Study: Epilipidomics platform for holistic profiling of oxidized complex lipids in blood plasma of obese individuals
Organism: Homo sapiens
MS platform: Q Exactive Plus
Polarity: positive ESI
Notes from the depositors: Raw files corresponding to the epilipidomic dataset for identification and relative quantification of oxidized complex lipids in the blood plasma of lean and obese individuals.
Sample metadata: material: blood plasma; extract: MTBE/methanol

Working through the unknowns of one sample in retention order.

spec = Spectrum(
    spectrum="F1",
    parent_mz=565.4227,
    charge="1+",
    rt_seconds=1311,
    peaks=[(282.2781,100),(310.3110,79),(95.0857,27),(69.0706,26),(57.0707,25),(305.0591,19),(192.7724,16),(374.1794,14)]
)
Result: Small ions: 95.0857 C7H11+, 69.0706 C5H9+. No formula scored well. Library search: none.

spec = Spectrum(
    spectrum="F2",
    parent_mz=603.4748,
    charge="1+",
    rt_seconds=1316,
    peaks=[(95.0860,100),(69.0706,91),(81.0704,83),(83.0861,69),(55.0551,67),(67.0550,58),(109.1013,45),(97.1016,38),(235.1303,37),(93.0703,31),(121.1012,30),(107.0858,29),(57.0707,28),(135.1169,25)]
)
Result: Small ions: 121.1012 C9H13+, 109.1013 C8H13+, 107.0858 C8H11+, 97.1016 C7H13+, 95.0860 C7H11+, 93.0703 C7H9+, 83.0861 C6H11+, 81.0704 C6H9+, 69.0706 C5H9+. No formula scored well. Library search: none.

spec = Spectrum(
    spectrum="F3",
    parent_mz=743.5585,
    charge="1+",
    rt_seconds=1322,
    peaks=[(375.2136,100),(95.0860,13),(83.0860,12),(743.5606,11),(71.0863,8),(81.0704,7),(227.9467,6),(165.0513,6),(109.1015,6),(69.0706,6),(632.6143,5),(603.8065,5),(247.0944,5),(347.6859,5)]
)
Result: Small ions: 109.1015 C8H13+, 95.0860 C7H11+, 83.0860 C6H11+, 81.0704 C6H9+, 71.0863 C5H11+, 69.0706 C5H9+. No formula scored well. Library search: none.

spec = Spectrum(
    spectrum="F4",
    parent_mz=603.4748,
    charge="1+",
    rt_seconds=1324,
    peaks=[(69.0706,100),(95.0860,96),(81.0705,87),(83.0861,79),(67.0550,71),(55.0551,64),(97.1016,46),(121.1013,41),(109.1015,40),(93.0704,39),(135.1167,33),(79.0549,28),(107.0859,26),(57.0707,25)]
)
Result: Small ions: 121.1013 C9H13+, 109.1015 C8H13+, 107.0859 C8H11+, 97.1016 C7H13+, 95.0860 C7H11+, 93.0704 C7H9+, 83.0861 C6H11+, 81.0705 C6H9+, 79.0549 C6H7+, 69.0706 C5H9+. Ranked ion formulas (unconfirmed): C34H68O6P+ (75% of fragment height). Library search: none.

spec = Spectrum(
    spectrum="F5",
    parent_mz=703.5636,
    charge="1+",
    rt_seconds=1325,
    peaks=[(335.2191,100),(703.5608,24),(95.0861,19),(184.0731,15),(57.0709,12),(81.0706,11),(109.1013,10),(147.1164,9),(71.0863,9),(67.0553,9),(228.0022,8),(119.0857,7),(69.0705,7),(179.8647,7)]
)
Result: Tentative composition C45H76NaO4+.

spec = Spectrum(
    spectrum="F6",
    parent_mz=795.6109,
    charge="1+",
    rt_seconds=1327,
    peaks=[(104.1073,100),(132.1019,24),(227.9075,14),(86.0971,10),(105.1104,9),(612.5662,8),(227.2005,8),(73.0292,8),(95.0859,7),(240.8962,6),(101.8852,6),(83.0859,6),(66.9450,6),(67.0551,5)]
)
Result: Small ions: 104.1073 C5H14NO+, 95.0859 C7H11+, 86.0971 C5H12N+, 83.0859 C6H11+. Possible markers: 104.1073 (choline). No formula scored well. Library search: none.

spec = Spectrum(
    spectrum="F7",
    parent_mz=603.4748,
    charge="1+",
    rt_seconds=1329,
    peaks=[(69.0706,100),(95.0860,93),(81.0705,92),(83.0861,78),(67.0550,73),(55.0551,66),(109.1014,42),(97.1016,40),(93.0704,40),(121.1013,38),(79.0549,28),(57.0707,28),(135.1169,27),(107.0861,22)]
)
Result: Small ions: 121.1013 C9H13+, 109.1014 C8H13+, 107.0861 C8H11+, 97.1016 C7H13+, 95.0860 C7H11+, 93.0704 C7H9+, 83.0861 C6H11+, 81.0705 C6H9+, 79.0549 C6H7+, 69.0706 C5H9+, 67.0550 C5H7+. No formula scored well. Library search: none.

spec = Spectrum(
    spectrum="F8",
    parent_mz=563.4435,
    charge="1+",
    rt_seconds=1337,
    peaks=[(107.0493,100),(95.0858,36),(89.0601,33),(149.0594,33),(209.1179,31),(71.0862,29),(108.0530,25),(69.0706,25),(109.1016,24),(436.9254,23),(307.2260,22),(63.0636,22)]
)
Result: Small ions: 109.1016 C8H13+, 107.0493 C7H7O+, 95.0858 C7H11+, 89.0601 C4H9O2+, 71.0862 C5H11+. Possible markers: 89.0601 (polyethylene glycol unit). No formula scored well. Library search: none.

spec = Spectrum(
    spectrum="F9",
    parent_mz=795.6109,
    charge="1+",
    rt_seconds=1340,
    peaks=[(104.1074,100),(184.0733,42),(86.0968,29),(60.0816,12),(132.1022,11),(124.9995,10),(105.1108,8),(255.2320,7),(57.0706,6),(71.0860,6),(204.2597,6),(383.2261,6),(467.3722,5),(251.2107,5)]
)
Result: Small ions: 132.1022 C6H14NO2+, 104.1074 C5H14NO+, 86.0968 C5H12N+, 71.0860 C5H11+. Possible markers: 104.1074 (choline). No formula scored well. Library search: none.

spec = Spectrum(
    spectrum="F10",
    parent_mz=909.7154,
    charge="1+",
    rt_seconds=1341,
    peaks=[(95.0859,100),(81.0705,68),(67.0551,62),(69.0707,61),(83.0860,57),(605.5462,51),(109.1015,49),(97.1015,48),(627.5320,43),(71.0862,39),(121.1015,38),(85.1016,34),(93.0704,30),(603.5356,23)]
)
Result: Tentative composition C55H98NaO8+.
Peak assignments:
- 121.1015 = C9H13+
- 109.1015 = C8H13+
- 97.1015 = C7H13+
- 95.0859 = C7H11+
- 93.0704 = C7H9+
- 85.1016 = C6H13+
- 83.0860 = C6H11+
- 81.0705 = C6H9+
- 71.0862 = C5H11+
- 69.0707 = C5H9+
- 67.0551 = C5H7+

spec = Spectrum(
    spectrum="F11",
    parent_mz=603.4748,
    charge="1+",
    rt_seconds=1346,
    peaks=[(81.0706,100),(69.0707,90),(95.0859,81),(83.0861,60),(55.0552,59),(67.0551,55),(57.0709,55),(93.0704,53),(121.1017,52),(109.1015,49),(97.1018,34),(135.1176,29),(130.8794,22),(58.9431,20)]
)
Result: Small ions: 135.1176 C10H15+, 121.1017 C9H13+, 109.1015 C8H13+, 97.1018 C7H13+, 95.0859 C7H11+, 93.0704 C7H9+, 83.0861 C6H11+, 81.0706 C6H9+. No formula scored well. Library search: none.

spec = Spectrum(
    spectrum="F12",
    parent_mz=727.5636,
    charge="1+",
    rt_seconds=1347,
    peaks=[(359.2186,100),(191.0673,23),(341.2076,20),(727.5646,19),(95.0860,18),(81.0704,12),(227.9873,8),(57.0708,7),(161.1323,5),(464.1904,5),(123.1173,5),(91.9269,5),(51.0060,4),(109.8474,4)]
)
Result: Small ions: 95.0860 C7H11+, 81.0704 C6H9+. No formula scored well. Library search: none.

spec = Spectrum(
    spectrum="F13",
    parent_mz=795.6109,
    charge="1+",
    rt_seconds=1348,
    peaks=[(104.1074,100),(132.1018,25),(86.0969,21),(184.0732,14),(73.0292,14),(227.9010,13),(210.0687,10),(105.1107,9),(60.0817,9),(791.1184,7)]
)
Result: Small ions: 104.1074 C5H14NO+, 86.0969 C5H12N+. Possible markers: 104.1074 (choline). No formula scored well. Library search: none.

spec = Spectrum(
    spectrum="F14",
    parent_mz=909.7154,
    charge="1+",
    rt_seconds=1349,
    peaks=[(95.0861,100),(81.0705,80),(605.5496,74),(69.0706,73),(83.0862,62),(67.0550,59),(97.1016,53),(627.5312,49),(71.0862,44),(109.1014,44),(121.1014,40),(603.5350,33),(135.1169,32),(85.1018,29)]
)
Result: Tentative composition C55H98NaO8+.
Peak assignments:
- 605.5496 = C37H74NaO4+
- 603.5350 = C37H72NaO4+
- 135.1169 = C10H15+
- 121.1014 = C9H13+
- 109.1014 = C8H13+
- 97.1016 = C7H13+
- 95.0861 = C7H11+
- 85.1018 = C6H13+
- 83.0862 = C6H11+
- 81.0705 = C6H9+
- 71.0862 = C5H11+
- 69.0706 = C5H9+
- 67.0550 = C5H7+

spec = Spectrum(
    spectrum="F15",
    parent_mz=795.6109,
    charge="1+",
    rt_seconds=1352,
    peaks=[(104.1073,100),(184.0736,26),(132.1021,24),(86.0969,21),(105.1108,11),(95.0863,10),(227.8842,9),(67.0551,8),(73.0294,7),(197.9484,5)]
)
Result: Small ions: 132.1021 C6H14NO2+, 104.1073 C5H14NO+, 95.0863 C7H11+, 86.0969 C5H12N+. Possible markers: 104.1073 (choline). No formula scored well. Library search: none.
